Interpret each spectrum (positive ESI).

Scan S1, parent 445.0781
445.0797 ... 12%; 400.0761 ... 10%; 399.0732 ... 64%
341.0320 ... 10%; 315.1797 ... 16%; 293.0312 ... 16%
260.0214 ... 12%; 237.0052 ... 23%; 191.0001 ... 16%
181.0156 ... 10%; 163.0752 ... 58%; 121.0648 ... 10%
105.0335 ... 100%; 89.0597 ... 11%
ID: Neutral losses: CH2O2 to 399.0732. By mass alone: 121.0648 C8H9O+, 89.0597 C4H9O2+. Retention time: 6.7 min.

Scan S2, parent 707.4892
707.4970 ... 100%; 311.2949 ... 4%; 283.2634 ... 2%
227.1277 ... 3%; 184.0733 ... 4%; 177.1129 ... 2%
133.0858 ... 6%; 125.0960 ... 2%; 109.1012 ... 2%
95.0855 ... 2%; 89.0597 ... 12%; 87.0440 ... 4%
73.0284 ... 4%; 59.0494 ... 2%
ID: By mass alone: 133.0858 C6H13O3+, 125.0960 C8H13O+, 109.1012 C8H13+, 95.0855 C7H11+, 89.0597 C4H9O2+, 87.0440 C4H7O2+, 73.0284 C3H5O2+, 59.0494 C3H7O+. Commonly read as 133.0858 (polyethylene glycol unit), 89.0597 (polyethylene glycol unit), though other structures fit. Retention time: 7.6 min.

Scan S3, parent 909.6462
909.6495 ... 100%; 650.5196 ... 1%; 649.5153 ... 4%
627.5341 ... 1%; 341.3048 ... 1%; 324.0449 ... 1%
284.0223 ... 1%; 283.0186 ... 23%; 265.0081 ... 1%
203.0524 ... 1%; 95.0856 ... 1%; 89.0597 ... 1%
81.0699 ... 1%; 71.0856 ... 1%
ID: Ion formula C46H94NaO15+; adduct and structure open. Another ion of the same compound would help confirm this. Retention time: 9.2 min.

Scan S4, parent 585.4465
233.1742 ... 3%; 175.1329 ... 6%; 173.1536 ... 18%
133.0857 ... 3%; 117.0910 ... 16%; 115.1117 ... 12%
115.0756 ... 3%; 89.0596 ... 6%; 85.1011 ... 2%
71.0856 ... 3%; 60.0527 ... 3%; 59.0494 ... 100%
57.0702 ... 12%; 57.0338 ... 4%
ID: Candidate ion formulas, none certain: C32H61N2O7+ 0.34. By mass alone: 173.1536 C10H21O2+, 117.0910 C6H13O2+, 115.1117 C7H15O+, 89.0596 C4H9O2+, 59.0494 C3H7O+, 57.0702 C4H9+. Retention time: 9.5 min.

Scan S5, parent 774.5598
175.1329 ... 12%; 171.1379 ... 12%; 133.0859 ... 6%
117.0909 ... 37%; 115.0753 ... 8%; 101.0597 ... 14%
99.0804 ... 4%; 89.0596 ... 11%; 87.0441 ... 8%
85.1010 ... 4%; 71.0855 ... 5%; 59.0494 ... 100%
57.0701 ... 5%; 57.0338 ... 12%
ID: By mass alone: 171.1379 C10H19O2+, 133.0859 C6H13O3+, 117.0909 C6H13O2+, 115.0753 C6H11O2+, 101.0597 C5H9O2+, 89.0596 C4H9O2+, 87.0441 C4H7O2+, 71.0855 C5H11+, 59.0494 C3H7O+, 57.0701 C4H9+, 57.0338 C3H5O+. Retention time: 9.7 min.

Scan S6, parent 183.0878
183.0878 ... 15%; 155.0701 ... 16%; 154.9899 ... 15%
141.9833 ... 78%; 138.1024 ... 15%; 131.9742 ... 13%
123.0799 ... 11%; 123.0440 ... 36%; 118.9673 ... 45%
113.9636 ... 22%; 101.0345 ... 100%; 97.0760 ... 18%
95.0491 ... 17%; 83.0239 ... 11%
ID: Ion formula probably C7H11N4O2+. Retention time: 11.2 min.

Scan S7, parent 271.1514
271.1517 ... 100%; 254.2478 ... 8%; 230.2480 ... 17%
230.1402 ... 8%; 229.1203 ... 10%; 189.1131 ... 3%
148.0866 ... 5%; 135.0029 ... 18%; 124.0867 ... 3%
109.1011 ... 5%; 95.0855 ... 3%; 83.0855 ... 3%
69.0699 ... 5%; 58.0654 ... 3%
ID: By mass alone: 148.0866 C8H10N3+, 124.0867 C6H10N3+, 109.1011 C8H13+, 95.0855 C7H11+, 83.0855 C6H11+, 69.0699 C5H9+, 58.0654 C3H8N+. Retention time: 11.7 min.

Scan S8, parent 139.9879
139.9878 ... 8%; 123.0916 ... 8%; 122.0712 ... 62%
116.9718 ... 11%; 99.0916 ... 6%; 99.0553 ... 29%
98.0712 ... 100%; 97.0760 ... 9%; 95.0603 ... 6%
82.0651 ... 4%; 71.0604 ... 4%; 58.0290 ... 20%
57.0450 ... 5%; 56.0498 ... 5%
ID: No confident match or formula. Retention time: 11.8 min.

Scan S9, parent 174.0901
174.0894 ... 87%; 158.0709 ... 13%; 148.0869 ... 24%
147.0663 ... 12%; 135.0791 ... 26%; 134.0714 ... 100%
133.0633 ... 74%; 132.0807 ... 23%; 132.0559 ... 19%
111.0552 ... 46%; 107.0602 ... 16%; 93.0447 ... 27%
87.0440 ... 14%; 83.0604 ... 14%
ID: Neutral losses: C2H2O to 132.0807. By mass alone: 158.0709 C9H8N3+, 147.0663 C7H7N4+, 134.0714 C7H8N3+, 132.0807 C9H10N+, 132.0559 C7H6N3+, 107.0602 C6H7N2+. Retention time: 12.0 min.

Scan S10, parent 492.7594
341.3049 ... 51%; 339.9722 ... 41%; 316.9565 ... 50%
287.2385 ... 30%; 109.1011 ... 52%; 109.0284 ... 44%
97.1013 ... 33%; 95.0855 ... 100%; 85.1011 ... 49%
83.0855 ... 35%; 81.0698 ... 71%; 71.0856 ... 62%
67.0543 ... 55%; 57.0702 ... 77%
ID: By mass alone: 109.1011 C8H13+, 109.0284 C6H5O2+, 97.1013 C7H13+, 95.0855 C7H11+, 85.1011 C6H13+, 83.0855 C6H11+, 81.0698 C6H9+, 71.0856 C5H11+, 67.0543 C5H7+, 57.0702 C4H9+. Retention time: 12.1 min.

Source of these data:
Source given for the study: built environment
Instrument: Q Exactive
Method: C18 positive ESI Q Exactive Plus
Setting: office building
Extract: 50% ethanol
Surface location: elevator_DoorClose
Material: plastic surface swab
Study: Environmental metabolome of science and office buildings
